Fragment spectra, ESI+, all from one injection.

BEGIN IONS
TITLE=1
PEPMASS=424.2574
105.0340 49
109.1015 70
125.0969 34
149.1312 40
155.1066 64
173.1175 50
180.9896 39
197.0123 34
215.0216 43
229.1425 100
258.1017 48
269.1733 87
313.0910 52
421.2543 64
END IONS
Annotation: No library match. No formula scored well. By mass alone: 155.1066 C9H15O2+, 109.1015 C8H13+. Retention 272 s.

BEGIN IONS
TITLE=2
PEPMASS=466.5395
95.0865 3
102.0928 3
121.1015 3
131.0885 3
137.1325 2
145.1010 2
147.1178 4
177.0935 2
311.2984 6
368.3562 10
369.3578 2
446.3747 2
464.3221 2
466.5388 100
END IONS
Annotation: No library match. No formula scored well. By mass alone: 145.1010 C11H13+, 137.1325 C10H17+, 121.1015 C9H13+. Retention 522 s.

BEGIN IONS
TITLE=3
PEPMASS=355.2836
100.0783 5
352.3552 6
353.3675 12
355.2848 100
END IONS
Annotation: Tentative composition C21H39O4+. Retention 560 s.

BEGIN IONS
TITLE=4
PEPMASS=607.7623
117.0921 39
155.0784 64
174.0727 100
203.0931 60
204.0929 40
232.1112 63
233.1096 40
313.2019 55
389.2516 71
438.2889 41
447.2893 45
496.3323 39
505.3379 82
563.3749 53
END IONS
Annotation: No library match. No formula scored well. Retention 632 s.

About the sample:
Organism or sample type: Homo sapiens
Acquired on: maXis
Preparation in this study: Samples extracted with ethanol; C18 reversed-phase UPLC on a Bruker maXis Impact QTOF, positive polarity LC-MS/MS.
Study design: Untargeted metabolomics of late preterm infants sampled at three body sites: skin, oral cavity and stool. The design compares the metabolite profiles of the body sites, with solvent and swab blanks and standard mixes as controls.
This injection: material: oral cavity swab; method: C18 RP-UPLC maXis Impact positive mode; clinical group: healthy late preterm infant
Accession: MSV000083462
